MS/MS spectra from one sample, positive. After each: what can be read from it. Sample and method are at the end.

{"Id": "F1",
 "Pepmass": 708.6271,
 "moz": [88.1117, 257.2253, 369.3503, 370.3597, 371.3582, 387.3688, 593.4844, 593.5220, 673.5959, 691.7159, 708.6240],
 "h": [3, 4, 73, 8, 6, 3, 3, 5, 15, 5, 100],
 "ion": ["", "C19H29+", "C27H45+", "C27H46+•", "", "", "", "", "", "", "C47H82NO3+ (precursor)"]}
Result: Tentatively CCCc1oc(CCCCCCCCCCC(=O)OC2CCC3(C)C(=CCC4C3CCC3(C)C(C(C)CCCC(C)C)CCC43)C2)c(C)c1C or a related isomer (C47H78O3, [M+NH4]+). Estimated probability 0.52. Retention time: 9.9 min.

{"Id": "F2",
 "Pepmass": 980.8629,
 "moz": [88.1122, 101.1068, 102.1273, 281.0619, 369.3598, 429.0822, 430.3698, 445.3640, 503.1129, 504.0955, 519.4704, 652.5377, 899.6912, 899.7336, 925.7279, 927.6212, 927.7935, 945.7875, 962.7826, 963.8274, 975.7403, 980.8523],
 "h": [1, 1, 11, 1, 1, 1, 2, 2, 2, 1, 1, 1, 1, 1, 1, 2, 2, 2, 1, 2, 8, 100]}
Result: Best ion formula, uncertain: C63H114NO6+. Retention time: 10.1 min.

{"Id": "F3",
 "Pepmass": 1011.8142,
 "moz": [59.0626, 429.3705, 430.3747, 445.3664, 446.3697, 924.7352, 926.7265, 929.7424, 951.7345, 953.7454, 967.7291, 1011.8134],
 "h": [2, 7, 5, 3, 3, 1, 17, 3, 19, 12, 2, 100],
 "ion": ["", "", "", "C29H49O3+", "", "", "C60H96NO6+ loss of C5H11N", "", "C62H97NO6+•", "C62H99NO6+•", "", "C65H107N2O6+ (precursor)"]}
Result: Best ion formula, uncertain: C65H107N2O6+. Another ion of the same compound would help confirm this. Estimated probability 0.67. Retention time: 10.2 min.

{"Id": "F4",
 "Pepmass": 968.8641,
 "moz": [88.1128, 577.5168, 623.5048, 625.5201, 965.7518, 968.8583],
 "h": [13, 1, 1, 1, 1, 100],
 "ion": ["", "C37H69O4+", "", "C41H69O4+", "", "C62H114NO6+ (precursor)"]}
Result: Best ion formula, uncertain: C62H114NO6+. A better scan would help confirm this. Estimated probability 0.77. Retention time: 10.4 min.

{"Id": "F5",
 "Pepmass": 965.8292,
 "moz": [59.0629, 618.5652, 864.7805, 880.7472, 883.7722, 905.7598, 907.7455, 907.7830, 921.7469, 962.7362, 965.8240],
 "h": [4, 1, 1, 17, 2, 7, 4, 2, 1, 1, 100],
 "ion": ["", "C36H76NO6+", "C57H102NO4+", "C60H98NO3+ loss of CH11NO3", "C57H103O6+ loss of C4H6N2", "C59H101O6+ loss of C2H8N2", "C57H99N2O6+ loss of C4H10", "C58H103N2O5+ loss of C3H6O", "", "", "C61H109N2O6+ (precursor)"]}
Result: Best ion formula, uncertain: C61H109N2O6+. Another ion of the same compound would help confirm this. Estimated probability 0.85. Retention time: 10.5 min.

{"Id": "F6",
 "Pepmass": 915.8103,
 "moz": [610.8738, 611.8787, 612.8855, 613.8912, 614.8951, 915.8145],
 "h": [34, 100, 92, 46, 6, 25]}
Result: Best ion formula, uncertain: C57H107N2O6+. Another ion of the same compound would help confirm this. Some main peaks are unassigned, so the spectrum may be mixed. Retention time: 10.5 min.

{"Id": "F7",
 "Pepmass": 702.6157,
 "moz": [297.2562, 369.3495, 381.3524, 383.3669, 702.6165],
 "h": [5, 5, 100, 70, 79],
 "ion": ["C22H33+", "C27H45+", "C28H45+", "C28H47+", "C48H80NO2+ (precursor)"]}
Result: Tentatively SE 28:1/20:5, CCC=CCC=CCC=CCC=CCC=CCCCC(=O)OC1CCC2(C)C(=CCC3C2CCC2(C)C(C(C)CCC(C)C(C)C)CCC32)C1 or a related isomer (C48H76O2, [M+NH4]+). Class: Steroids and steroid derivatives. Estimated probability 0.55. Retention time: 10.5 min.
Structure candidates for C48H76O2 [M+NH4]+, most likely first: SE 28:1/20:5, CCC=CCC=CCC=CCC=CCC=CCCCC(=O)OC1CCC2(C)C(=CCC3C2CCC2(C)C(C(C)CCC(C)C(C)C)CCC32)C1, p=55%; something else, p=45%

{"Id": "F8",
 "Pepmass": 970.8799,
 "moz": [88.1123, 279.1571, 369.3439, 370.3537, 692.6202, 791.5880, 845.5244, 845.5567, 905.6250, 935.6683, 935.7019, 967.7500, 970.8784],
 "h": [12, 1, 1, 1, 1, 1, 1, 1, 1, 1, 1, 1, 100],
 "ion": ["", "C16H23O4+", "", "", "C43H82NO5+", "", "", "", "", "", "", "", "C62H116NO6+ (precursor)"]}
Result: Best ion formula, uncertain: C62H116NO6+. Estimated probability 0.79. Retention time: 10.5 min.

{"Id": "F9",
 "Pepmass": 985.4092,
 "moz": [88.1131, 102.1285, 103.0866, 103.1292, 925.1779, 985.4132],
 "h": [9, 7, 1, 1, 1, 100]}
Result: Small ions: 103.0866 C4H11N2O+, 102.1285 C6H16N+. Retention time: 10.6 min.

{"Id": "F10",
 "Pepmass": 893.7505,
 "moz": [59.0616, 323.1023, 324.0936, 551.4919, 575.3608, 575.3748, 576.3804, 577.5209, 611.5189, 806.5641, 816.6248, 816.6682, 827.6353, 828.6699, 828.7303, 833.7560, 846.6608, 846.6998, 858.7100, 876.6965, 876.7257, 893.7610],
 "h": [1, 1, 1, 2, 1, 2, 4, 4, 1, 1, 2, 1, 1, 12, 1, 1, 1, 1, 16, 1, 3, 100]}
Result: Ion formula C56H102NaO6+; adduct and structure open. Another ion of the same compound would help confirm this. Retention time: 10.6 min.

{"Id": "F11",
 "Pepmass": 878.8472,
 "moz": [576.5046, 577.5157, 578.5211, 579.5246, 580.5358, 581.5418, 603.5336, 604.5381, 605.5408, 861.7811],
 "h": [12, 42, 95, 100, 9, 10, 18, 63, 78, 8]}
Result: Best ion formula, uncertain: C56H112NO5+. Retention time: 10.7 min.

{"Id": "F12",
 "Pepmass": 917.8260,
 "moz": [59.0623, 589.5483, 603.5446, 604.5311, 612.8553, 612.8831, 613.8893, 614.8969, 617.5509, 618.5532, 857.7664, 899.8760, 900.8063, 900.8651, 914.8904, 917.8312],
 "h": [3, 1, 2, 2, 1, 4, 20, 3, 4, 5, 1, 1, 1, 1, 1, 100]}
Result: Best ion formula, uncertain: C57H109N2O6+. Another ion of the same compound would help confirm this. Retention time: 10.7 min.

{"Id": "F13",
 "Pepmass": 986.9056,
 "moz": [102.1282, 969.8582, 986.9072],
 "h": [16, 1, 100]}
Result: Best ion formula, uncertain: C63H120NO6+. A better scan would help confirm this. Estimated probability 0.76. Retention time: 10.7 min.

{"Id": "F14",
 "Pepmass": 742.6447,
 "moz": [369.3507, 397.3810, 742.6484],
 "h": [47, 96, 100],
 "ion": ["C27H45+", "C29H49+", "C51H84NO2+ (precursor)"]}
Result: [M+NH4]+ of C51H80O2; probably SE 29:1/22:6, CCC=CCC=CCC=CCC=CCC=CCC=CCCC(=O)OC1CCC2(C)C(=CCC3C2CCC2(C)C(C(C)CCC(CC)C(C)C)CCC32)C1 or a near isomer. Class: Steroids and steroid derivatives. Estimated probability 0.70. Retention time: 10.7 min.
Structure candidates for C51H80O2 [M+NH4]+, most likely first: SE 29:1/22:6, CCC=CCC=CCC=CCC=CCC=CCC=CCCC(=O)OC1CCC2(C)C(=CCC3C2CCC2(C)C(C(C)CCC(CC)C(C)C)CCC32)C1, p=70%; something else, p=30%

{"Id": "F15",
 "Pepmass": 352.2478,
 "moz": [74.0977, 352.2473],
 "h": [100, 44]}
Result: Ion formula C20H34NO4+; adduct and structure open. A better scan would help confirm this. Retention time: 10.9 min.

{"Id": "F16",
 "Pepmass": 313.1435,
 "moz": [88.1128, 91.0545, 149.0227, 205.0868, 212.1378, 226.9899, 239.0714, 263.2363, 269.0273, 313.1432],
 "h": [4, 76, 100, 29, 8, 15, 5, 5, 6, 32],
 "ion": ["", "C7H7+", "C8H5O3+", "C12H13O3+", "", "", "C15H11O3+ loss of C4H10O", "", "", "C19H21O4+ (precursor)"]}
Result: [M+H]+ of C19H20O4; probably Benzyl butyl phthalate, CCCCOC(=O)c1ccccc1C(=O)OCc1ccccc1 or a near isomer. Estimated probability 0.79. Retention time: 10.9 min.
Structure candidates for C19H20O4 [M+H]+, most likely first: Benzyl butyl phthalate, CCCCOC(=O)c1ccccc1C(=O)OCc1ccccc1, p=44%; something else, p=56%

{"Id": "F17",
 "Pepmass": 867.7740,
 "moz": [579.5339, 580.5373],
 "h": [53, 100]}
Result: Ion formula C55H104NaO5+; adduct and structure open. Another ion of the same compound would help confirm this. Retention time: 11.1 min.

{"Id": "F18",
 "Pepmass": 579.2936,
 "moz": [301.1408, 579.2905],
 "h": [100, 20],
 "ion": ["C16H22NaO4+", "C32H44NaO8+ (precursor)"]}
Result: Ion formula C32H44NaO8+; adduct and structure open. A better scan would help confirm this. Estimated probability 0.97. Retention time: 11.2 min.

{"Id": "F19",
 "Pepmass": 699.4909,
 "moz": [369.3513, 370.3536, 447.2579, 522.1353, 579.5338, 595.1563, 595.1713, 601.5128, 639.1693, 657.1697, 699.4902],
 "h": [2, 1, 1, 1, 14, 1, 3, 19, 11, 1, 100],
 "ion": ["C27H45+", "", "", "", "C35H72NaO4+", "", "", "C37H70NaO4+ loss of H3PO4", "", "", "C37H73NaO8P+ (precursor)"]}
Result: Ion C37H73NaO8P+, likely [M+Na]+ of C37H73O8P; structure open. Estimated probability 0.81. Retention time: 11.2 min.

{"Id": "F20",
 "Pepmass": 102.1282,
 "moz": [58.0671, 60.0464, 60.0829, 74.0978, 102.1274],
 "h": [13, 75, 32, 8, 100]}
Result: Best ion formula, uncertain: C6H16N+. May be an in-source fragment. Some main peaks are unassigned, so the spectrum may be mixed. Retention time: 11.2 min.

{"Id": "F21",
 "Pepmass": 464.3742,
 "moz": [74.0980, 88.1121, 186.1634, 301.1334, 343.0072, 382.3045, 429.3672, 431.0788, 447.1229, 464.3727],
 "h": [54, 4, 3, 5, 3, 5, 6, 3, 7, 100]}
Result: Best ion formula, uncertain: C28H50NO4+. A better scan would help confirm this. Retention time: 11.2 min.

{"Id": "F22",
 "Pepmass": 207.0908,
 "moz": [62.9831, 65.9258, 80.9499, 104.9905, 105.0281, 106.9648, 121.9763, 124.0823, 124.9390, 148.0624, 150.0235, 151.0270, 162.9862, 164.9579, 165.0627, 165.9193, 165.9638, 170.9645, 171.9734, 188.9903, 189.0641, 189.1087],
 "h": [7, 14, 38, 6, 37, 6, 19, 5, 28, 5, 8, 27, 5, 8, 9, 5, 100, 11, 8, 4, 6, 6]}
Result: Likely inorganic or metal-containing ion. A better scan would help confirm this. Estimated probability 0.78. Retention time: 11.3 min.

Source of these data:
This injection: run type: pooled QC
Data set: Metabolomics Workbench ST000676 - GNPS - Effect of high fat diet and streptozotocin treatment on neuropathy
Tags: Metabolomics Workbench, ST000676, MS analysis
